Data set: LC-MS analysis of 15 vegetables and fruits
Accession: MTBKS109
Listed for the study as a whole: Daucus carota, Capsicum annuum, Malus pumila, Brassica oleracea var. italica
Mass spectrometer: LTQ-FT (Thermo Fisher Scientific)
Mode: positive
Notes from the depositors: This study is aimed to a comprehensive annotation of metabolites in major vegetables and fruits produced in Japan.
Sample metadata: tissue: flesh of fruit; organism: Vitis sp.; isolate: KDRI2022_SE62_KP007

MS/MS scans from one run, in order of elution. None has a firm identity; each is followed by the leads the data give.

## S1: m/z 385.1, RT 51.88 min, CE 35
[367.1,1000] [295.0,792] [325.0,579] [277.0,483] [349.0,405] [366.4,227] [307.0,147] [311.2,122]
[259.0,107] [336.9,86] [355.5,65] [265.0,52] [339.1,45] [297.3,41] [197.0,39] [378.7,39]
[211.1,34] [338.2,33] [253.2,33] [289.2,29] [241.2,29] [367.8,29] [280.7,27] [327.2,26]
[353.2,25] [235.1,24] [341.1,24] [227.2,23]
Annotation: Tentative composition C20H17O8+. The call may need more than this one scan.

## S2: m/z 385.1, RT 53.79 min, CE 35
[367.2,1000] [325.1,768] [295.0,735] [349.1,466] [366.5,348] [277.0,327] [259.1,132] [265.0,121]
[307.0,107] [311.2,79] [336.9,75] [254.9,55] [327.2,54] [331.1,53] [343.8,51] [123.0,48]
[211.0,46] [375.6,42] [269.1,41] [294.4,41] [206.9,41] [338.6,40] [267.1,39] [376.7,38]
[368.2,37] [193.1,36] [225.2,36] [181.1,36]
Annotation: Tentative composition C20H17O8+. The call may need more than this one scan.

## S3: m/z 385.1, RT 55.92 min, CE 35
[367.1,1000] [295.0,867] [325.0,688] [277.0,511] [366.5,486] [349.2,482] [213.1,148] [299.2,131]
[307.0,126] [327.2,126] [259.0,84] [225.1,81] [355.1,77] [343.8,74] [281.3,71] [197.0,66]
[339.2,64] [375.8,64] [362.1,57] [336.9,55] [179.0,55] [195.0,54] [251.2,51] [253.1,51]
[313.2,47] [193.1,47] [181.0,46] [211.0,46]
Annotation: Tentative composition C20H17O8+. The call may need more than this one scan.

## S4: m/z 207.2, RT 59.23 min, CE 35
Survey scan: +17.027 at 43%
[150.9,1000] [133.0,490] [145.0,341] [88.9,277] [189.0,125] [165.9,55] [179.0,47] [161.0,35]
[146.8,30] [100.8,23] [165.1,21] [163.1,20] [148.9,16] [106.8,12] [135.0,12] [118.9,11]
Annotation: Tentative composition C10H23O4+. The call may need more than this one scan.

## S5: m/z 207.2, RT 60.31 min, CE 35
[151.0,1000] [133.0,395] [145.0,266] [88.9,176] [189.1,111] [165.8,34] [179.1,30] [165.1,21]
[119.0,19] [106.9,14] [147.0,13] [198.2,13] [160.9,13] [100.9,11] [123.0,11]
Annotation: Tentative composition C10H23O4+. The call may need more than this one scan.

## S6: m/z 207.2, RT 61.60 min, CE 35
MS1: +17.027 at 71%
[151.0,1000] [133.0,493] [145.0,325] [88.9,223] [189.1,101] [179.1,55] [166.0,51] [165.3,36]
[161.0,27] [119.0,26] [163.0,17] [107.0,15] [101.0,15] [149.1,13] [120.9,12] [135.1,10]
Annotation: Tentative composition C10H23O4+. The call may need more than this one scan.

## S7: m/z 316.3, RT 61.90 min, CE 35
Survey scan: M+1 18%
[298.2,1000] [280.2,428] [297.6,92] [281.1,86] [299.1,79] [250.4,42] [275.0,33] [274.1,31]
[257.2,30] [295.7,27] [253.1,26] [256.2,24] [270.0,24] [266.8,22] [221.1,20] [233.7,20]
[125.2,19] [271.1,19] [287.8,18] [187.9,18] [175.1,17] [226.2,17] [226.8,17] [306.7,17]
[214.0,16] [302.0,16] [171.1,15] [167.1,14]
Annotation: Tentative composition C18H38NO3+. The call may need more than this one scan.

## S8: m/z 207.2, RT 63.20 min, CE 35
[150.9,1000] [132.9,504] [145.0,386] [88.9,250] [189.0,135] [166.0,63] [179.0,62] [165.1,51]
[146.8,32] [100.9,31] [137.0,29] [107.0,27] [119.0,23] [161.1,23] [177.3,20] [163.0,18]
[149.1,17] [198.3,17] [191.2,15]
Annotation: Tentative composition C10H23O4+. The call may need more than this one scan.

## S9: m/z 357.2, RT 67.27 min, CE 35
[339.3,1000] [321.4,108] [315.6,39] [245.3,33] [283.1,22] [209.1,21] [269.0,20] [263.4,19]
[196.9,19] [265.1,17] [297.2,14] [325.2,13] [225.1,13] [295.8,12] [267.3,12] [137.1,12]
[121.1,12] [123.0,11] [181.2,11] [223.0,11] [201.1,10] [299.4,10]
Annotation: Tentative composition C23H33O3+. The call may need more than this one scan.

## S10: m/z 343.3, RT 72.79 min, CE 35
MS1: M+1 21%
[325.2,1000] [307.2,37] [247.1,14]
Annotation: Tentative composition C20H39O2S+. The call may need more than this one scan.

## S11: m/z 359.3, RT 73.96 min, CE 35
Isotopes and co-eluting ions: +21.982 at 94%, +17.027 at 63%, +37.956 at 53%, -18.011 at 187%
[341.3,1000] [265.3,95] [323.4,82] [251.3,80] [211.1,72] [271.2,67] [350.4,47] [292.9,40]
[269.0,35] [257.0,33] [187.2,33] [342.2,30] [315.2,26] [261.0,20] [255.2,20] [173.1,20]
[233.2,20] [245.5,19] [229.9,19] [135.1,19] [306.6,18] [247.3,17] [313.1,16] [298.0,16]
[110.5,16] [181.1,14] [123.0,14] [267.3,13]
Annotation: Tentative composition C23H35O3+. The call may need more than this one scan.

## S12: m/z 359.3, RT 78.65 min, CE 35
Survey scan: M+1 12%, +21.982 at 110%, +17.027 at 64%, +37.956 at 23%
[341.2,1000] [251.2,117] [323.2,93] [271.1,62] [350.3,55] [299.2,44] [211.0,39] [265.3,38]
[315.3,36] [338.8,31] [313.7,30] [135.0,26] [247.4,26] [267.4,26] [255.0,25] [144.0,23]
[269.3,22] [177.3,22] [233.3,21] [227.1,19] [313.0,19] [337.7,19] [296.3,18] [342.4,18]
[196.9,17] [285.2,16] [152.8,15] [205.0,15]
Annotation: Tentative composition C23H35O3+. The call may need more than this one scan.

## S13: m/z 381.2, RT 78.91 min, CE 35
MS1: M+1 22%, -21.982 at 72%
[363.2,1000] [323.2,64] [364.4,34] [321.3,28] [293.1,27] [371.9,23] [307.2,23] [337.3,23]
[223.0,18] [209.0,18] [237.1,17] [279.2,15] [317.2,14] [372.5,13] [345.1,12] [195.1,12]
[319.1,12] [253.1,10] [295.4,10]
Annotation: Tentative composition C25H33O3+. The call may need more than this one scan.

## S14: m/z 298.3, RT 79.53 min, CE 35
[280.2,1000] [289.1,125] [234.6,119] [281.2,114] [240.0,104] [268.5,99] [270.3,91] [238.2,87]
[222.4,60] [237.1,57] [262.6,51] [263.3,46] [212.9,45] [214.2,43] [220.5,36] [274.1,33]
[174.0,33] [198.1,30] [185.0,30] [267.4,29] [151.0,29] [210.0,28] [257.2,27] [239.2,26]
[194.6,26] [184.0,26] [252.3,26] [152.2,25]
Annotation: Tentative composition C20H44N+. The call may need more than this one scan.

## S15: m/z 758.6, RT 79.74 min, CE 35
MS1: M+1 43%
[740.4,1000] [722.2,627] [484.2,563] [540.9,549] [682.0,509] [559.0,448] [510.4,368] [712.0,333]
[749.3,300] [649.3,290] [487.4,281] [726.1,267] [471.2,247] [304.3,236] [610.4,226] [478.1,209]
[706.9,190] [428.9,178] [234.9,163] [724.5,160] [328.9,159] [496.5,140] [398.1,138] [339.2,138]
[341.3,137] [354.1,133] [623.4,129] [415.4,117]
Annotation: Tentative composition C42H81NO8P+. The call may need more than this one scan.
